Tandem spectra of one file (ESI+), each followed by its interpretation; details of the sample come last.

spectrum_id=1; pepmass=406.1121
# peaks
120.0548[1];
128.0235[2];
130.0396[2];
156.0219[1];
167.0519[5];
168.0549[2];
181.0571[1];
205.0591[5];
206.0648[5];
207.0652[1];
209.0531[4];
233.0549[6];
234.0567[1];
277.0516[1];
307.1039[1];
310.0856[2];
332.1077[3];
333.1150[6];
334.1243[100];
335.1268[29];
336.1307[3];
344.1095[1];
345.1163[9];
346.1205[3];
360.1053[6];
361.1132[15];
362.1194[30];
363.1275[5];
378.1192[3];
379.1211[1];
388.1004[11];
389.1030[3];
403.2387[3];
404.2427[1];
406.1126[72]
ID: Neutral losses: H2O to 388.1004. Formula: undetermined. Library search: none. Elutes at 4.2 min.

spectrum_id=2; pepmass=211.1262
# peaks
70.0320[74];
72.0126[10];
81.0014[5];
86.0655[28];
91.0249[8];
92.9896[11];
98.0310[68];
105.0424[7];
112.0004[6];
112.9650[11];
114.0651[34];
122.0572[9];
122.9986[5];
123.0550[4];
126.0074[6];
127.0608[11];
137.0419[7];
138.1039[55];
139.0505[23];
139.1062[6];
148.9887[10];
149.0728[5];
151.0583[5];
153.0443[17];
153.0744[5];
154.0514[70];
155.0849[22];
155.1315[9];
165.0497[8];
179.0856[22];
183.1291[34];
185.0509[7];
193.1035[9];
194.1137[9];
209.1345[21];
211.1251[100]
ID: Formula: undetermined. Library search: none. Elutes at 4.4 min.

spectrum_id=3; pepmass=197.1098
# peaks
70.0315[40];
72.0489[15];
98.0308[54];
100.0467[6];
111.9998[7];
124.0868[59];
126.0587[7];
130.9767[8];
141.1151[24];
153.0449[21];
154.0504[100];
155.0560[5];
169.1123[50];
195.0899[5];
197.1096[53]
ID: Formula: undetermined. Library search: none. Elutes at 4.5 min.

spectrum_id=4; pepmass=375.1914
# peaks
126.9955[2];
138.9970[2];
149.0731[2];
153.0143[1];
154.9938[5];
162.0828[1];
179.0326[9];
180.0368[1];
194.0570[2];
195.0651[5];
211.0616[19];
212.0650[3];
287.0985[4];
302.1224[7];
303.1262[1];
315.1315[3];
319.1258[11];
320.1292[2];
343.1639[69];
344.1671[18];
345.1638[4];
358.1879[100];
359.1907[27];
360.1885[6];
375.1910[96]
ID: Best ion formula, uncertain: C20H27N2O5+. Another ion of the same compound would help confirm this. Elutes at 4.6 min.

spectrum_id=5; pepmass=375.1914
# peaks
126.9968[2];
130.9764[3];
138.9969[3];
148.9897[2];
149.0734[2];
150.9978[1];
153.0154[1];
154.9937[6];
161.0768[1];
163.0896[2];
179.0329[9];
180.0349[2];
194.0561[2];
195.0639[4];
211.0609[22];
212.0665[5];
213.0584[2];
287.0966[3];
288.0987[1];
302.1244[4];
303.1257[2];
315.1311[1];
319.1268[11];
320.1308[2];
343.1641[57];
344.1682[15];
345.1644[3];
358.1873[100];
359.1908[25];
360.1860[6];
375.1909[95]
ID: Best ion formula, uncertain: C20H27N2O5+. Another ion of the same compound would help confirm this. Elutes at 4.7 min.

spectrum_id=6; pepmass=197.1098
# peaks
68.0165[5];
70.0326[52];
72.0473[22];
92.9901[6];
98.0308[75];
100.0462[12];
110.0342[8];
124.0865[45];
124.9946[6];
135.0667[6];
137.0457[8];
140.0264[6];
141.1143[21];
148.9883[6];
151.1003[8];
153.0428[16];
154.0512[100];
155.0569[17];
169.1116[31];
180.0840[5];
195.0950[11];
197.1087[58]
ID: Formula: undetermined. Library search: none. Elutes at 4.3 min.

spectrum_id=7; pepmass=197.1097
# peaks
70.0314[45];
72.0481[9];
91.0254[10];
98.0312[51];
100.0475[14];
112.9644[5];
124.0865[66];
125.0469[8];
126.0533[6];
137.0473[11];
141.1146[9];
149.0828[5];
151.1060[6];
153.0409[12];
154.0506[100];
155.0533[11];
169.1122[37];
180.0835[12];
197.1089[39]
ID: Neutral losses: NH3 to 180.0835. Formula: undetermined. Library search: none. Elutes at 4.4 min.

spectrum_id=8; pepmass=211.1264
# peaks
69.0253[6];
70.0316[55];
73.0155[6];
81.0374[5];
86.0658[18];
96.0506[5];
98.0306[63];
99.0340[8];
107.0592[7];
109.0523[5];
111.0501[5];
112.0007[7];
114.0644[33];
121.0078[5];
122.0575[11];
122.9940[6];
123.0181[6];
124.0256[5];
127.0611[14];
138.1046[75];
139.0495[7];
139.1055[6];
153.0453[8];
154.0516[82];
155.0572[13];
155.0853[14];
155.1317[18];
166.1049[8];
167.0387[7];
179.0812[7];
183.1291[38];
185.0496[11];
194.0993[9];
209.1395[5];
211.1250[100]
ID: Neutral losses: NH3 to 194.0993. Formula: undetermined. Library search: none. Elutes at 4.4 min.

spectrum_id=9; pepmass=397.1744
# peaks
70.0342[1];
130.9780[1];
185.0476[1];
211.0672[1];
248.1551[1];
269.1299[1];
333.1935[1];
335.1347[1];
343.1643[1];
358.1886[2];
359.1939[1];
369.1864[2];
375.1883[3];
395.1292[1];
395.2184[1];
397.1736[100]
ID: Best ion formula, uncertain: C20H26N2NaO5+. This scan alone may not settle the call. Elutes at 4.6 min.

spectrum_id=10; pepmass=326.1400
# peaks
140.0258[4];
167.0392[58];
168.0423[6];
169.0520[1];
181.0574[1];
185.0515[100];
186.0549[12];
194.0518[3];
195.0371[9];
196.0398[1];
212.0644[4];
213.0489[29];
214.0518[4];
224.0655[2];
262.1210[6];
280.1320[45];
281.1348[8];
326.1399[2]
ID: Best ion formula, uncertain: C19H20NO4+. Much of the strong signal is not assigned to this ion. Elutes at 4.7 min.

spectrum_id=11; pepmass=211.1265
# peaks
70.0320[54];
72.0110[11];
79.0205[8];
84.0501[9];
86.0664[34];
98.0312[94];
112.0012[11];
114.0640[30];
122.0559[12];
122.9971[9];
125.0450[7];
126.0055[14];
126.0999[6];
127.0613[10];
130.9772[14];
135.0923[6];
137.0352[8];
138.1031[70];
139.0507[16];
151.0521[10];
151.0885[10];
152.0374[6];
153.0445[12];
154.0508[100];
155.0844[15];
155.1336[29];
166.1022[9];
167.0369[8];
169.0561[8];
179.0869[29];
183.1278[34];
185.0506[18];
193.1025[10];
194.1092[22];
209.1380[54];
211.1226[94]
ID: Formula: undetermined. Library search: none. Elutes at 4.3 min.

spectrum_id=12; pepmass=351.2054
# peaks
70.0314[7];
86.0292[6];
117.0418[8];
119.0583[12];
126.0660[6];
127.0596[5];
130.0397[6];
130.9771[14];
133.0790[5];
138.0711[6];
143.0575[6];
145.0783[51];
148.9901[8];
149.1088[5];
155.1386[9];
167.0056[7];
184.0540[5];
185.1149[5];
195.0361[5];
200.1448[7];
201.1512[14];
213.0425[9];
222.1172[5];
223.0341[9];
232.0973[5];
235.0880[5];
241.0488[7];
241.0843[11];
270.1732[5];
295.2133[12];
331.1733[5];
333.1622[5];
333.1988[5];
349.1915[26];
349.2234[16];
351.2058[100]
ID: Fragments with one fitting formula: 130.0397 C7H4N3+, 126.0660 C5H8N3O+. Formula: undetermined. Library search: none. Elutes at 4.3 min.

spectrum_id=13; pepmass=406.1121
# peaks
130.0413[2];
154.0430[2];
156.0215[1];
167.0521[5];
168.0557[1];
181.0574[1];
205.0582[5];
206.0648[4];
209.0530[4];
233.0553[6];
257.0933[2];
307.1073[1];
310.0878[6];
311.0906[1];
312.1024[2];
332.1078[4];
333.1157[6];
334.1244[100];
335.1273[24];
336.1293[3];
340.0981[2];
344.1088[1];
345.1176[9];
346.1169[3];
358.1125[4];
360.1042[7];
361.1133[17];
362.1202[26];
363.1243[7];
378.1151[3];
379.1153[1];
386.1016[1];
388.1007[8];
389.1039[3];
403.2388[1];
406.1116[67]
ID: Formula: undetermined. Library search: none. Elutes at 4.2 min.

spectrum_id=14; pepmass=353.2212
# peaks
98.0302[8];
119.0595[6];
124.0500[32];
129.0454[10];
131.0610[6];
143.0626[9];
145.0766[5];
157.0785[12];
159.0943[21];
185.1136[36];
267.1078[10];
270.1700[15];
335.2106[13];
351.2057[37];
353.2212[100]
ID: Neutral losses: H2O to 335.2106. Fragments with one fitting formula: 145.0766 C9H9N2+, 124.0500 C5H6N3O+. Formula: undetermined. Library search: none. Elutes at 4.1 min.

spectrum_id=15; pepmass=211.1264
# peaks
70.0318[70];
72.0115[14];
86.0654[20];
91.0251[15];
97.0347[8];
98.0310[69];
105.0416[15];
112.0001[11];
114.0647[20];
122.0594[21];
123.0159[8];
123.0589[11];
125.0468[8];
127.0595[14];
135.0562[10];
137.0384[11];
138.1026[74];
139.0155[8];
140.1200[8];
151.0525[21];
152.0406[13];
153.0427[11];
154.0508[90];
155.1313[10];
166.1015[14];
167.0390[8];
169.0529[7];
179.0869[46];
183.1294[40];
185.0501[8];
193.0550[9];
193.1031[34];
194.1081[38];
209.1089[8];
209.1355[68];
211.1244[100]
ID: Formula: undetermined. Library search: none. Elutes at 4.3 min.

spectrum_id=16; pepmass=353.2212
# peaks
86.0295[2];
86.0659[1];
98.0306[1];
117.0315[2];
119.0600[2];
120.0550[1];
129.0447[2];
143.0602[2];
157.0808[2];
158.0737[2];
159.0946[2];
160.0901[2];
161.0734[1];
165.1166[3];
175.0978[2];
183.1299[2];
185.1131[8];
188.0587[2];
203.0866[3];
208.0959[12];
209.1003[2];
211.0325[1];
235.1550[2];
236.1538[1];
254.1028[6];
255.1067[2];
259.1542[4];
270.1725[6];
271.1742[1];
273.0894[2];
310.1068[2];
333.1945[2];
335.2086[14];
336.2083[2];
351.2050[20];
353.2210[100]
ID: Fragments with one fitting formula: 143.0602 C9H7N2+, 129.0447 C8H5N2+, 119.0600 C7H7N2+. Formula: undetermined. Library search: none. Elutes at 4.1 min.

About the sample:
Source given for the study: Skin microbe isolates
MS platform: impact HD
Study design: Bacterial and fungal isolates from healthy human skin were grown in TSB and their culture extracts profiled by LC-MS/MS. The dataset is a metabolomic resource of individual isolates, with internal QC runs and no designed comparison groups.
Setting: human skin isolate
Medium: TSB
Extract: SPE HLB, 100% MeOH elution
Material: culture extract of skin isolate
Project: Human Skin Microbiome Isolates
Repository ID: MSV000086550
